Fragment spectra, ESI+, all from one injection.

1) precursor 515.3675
strong (>30%): 515.373 [precursor]
medium (5-30%): 265.177 [C14H26NaO3+] 247.170 [C16H23O2+] 273.191 462.391 456.307 237.077
weak (<5%): 200.176 217.021 291.186 273.179 100.114 291.204
Interpretation: Ion formula probably C30H52NaO5+. This scan alone may not settle the call. (p = 0.69). Observed at 143 s.

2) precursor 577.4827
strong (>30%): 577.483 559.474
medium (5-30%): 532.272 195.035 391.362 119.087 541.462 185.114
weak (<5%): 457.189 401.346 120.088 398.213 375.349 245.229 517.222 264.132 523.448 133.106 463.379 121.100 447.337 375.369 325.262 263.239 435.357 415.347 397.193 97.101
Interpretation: Ion formula probably C36H65O5+. This scan alone may not settle the call. Observed at 143 s.

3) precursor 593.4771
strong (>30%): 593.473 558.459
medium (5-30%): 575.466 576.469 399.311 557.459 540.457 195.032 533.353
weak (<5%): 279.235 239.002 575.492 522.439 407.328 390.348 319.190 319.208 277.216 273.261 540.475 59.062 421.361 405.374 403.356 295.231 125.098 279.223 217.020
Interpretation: Losses from the precursor: H2O to 575.466, 2 H2O to 557.459. Observed at 143 s.

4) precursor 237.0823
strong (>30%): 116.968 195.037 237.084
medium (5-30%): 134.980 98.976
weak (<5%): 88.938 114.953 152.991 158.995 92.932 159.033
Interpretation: Likely calcium adduct ion: CaC8H21O3S+. (p = 0.93). Observed at 145 s.

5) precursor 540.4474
strong (>30%): 540.447 [precursor] 327.202 [C14H31O8+]
medium (5-30%): 133.086 523.422 [C28H59O8+ (loss of NH3)] 89.061 177.111
weak (<5%): 505.422 283.176 [C12H27O7+] 239.149 221.139 480.199 487.410 469.403
Interpretation: C28H62NO8+; most likely C28H58O8 as [M+NH4]+. No structure assigned. (p = 0.87). Observed at 151 s.
Ranked candidates for C28H58O8 [M+NH4]+: CCCCCCCCCCCCCCOCCOCCOCCOCCOCCOCCOCCO 26% | CCCCCCCCCCCCC(C)OCCOCCOCCOCCOCCOCCOCCO (in silico) 6% | none of these 68%

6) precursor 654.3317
strong (>30%): 637.303 [C33H51O8P2+ (loss of NH3)] 581.242 [C29H43O8P2+ (loss of C4H11N)]
medium (5-30%): 525.180 [C25H35O8P2+ (loss of C8H19N)] 654.331 [precursor]
weak (<5%): 393.088 [C15H23O8P2+] 337.025 469.118 635.263
Interpretation: [M+NH4]+ of C33H50O8P2; best candidate, uncertain: CC(C)(C)c1ccc(OP2(=O)OCC3(CO2)COP(=O)(Oc2ccc(C(C)(C)C)cc2C(C)(C)C)OC3)c(C(C)(C)C)c1. (p = 0.63). Observed at 160 s.
Ranked candidates for C33H50O8P2 [M+NH4]+: CC(C)(C)c1ccc(OP2(=O)OCC3(CO2)COP(=O)(Oc2ccc(C(C)(C)C)cc2C(C)(C)C)OC3)c(C(C)(C)C)c1 63% | none of these 37%

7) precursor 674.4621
strong (>30%): 674.461 [precursor] 545.311 [C31H45O8+ (loss of C8H19N)] 527.298 323.186 [C18H27O5+] 489.248 [C27H37O8+ (loss of C12H27N)]
medium (5-30%): 601.373 [C35H53O8+ (loss of C4H11N)] 267.123 [C14H19O5+] 433.185 [C23H29O8+] 471.238 415.175 657.434 [C39H61O8+ (loss of NH3)] 583.361 639.426 [C39H59O7+ (loss of H2O + NH3)]
weak (<5%): 379.248 [C22H35O5+] 581.246 219.176 163.112 525.185 637.315 149.061
Interpretation: Likely CC(C)(C)c1cc(CCC(=O)OCC(CO)(CO)COC(=O)CCc2cc(C(C)(C)C)c(O)c(C(C)(C)C)c2)cc(C(C)(C)C)c1O (C39H60O8, [M+NH4]+). (p = 0.71). Observed at 161 s.
Ranked candidates for C39H60O8 [M+NH4]+: CC(C)(C)c1cc(CCC(=O)OCC(CO)(CO)COC(=O)CCc2cc(C(C)(C)C)c(O)c(C(C)(C)C)c2)cc(C(C)(C)C)c1O 71% | none of these 29%

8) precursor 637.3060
strong (>30%): 637.302 [precursor] 581.241 [C29H43O8P2+ (loss of C4H8)]
medium (5-30%): 525.179 [C25H35O8P2+ (loss of C8H16)] 337.023 [C11H15O8P2+] 393.085 [C15H23O8P2+] 469.116 [C21H27O8P2+ (loss of C12H24)]
weak (<5%): 635.270 239.046
Interpretation: Ion formula probably C33H51O8P2+. Another ion of the same compound would help confirm this. (p = 0.75). Observed at 163 s.

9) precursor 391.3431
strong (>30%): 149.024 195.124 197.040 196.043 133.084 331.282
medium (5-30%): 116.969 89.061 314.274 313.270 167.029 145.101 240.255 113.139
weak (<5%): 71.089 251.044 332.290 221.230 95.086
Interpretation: Ion formula probably C22H47O5+. Another ion of the same compound would help confirm this. Observed at 165 s.

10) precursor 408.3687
strong (>30%): 195.123 [C8H19O5+] 391.341 [C22H47O5+ (loss of NH3)] 408.367 [precursor]
medium (5-30%): 89.061 133.086
weak (<5%): 177.113 151.097 107.070 251.044
Interpretation: [M+NH4]+ of C22H46O5; a weak lead is 2-[2-[2-(2-tetradecoxyethoxy)ethoxy]ethoxy]ethanol, CCCCCCCCCCCCCCOCCOCCOCCOCCO or something close to it. (p = 0.51). Observed at 166 s.
Ranked candidates for C22H46O5 [M+NH4]+: 2-[2-[2-(2-tetradecoxyethoxy)ethoxy]ethoxy]ethanol, CCCCCCCCCCCCCCOCCOCCOCCOCCO 51% | none of these 49%

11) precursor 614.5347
strong (>30%): 281.247 [C18H33O2+] 579.494 317.269 [C18H37O4+] 597.507 [C36H69O6+ (loss of NH3)] 561.484 299.257 [C18H35O3+] 263.238 [C18H31O+]
medium (5-30%): 614.531 [precursor] 245.228 [C18H29+] 543.478 [C36H63O3+ (loss of H9NO3)] 401.337 415.245 423.382 [C27H51O3+ (loss of C9H21NO3)]
weak (<5%): 280.239 133.098 221.230 419.357 211.166 97.101 183.134 175.148 279.237 207.177 533.493 253.252 407.393 177.120 111.119
Interpretation: C36H72NO6+; most likely C36H68O6 as [M+NH4]+. No structure assigned. (p = 0.89). Observed at 166 s.

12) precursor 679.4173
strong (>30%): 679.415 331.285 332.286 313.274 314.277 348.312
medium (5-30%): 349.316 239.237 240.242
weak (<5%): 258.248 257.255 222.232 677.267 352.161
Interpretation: Ion formula probably C39H60NaO8+. Another ion of the same compound would help confirm this. Observed at 166 s.

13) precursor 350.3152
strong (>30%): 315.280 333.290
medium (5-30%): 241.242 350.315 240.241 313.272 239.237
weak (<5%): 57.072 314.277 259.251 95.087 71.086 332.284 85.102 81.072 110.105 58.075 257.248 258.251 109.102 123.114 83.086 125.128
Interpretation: Losses from the precursor: NH3 to 333.290, H2O + NH3 to 315.280. Tentative formulas, best first: C21H40N3O+ (58% of fragment height); C19H41N3NaO+ (57% of fragment height). Top candidate: [M+H]+ of C21H39N3O. Assuming C21H40N3O+: assigned ions: 333.290 C21H37N2O+, 315.280 C21H35N2+, 239.237 C16H31O+. Observed at 168 s.

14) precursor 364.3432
strong (>30%): 151.096 [C6H15O4+]
medium (5-30%): 347.316 [C20H43O4+ (loss of NH3)] 364.340 [precursor] 89.061 133.087
weak (<5%): 107.069
Interpretation: [M+NH4]+ of C20H42O4; a weak lead is 2-[2-(2-tetradecoxyethoxy)ethoxy]ethanol, CCCCCCCCCCCCCCOCCOCCOCCO or something close to it. (p = 0.59). Observed at 168 s.
Ranked candidates for C20H42O4 [M+NH4]+: 2-[2-(2-tetradecoxyethoxy)ethoxy]ethanol, CCCCCCCCCCCCCCOCCOCCOCCO 59% | none of these 41%

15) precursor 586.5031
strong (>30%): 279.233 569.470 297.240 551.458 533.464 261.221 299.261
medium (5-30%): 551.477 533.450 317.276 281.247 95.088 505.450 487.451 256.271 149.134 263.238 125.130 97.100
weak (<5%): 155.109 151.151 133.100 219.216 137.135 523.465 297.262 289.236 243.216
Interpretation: Ion formula probably C34H68NO6+. This scan alone may not settle the call. Observed at 170 s.

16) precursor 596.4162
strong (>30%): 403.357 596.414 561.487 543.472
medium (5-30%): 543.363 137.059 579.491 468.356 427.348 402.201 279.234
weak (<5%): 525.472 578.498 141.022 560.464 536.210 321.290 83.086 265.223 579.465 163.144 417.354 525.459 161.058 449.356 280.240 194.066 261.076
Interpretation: Ion formula probably C33H58NO8+. This scan alone may not settle the call. Observed at 171 s.

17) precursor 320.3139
strong (>30%): 107.070 [C4H11O3+] 303.288 89.060
medium (5-30%): 320.314 [precursor] 85.101 [C6H13+]
weak (<5%): 113.059 303.150 57.071 71.089 98.973
Interpretation: [M+NH4]+ of C18H38O3; a weak lead is 2-(2-tetradecoxyethoxy)ethanol, CCCCCCCCCCCCCCOCCOCCO or something close to it. (p = 0.62). Observed at 175 s.
Ranked candidates for C18H38O3 [M+NH4]+: 2-(2-tetradecoxyethoxy)ethanol, CCCCCCCCCCCCCCOCCOCCO 62% | none of these 38%

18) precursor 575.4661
strong (>30%): 575.467 [precursor] 557.456 [C36H61O4+ (loss of H2O)]
medium (5-30%): 539.441 447.346 [C28H47O4+ (loss of C8H16O)] 201.167
weak (<5%): 515.238 521.431 461.368 433.331 [C27H45O4+ (loss of C9H18O)] 353.270 [C21H37O4+] 279.231 [C18H31O2+] 389.336 171.111 515.346 411.321 403.349 387.376 557.195 403.358 421.161 381.279 135.121 475.378 543.398 493.381 443.364 426.319 195.033
Interpretation: C36H63O5+; most likely C36H62O5 as [M+H]+. No structure assigned. (p = 0.77). Observed at 177 s.

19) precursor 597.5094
strong (>30%): 562.490 579.499 [C36H67O5+ (loss of H2O)] 281.248 [C18H33O2+] 317.268 [C18H37O4+] 561.492 [C36H65O4+ (loss of 2 H2O)]
medium (5-30%): 299.257 [C18H35O3+] 59.063 580.501 544.485 [C36H64O3+•] 263.234 597.518 279.233 [C18H31O2+] 245.223 403.321 319.231 280.235 544.455
weak (<5%): 404.356 539.396 526.459 543.474 579.454 403.179 420.398 405.374 579.436 537.258
Interpretation: Ion formula probably C36H69O6+. (p = 0.64). Observed at 177 s.

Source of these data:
Species: Homo sapiens
Clinical group: bipolar disorder (type I)
Material: fasted plasma
Method: positive mode QTOF
Title: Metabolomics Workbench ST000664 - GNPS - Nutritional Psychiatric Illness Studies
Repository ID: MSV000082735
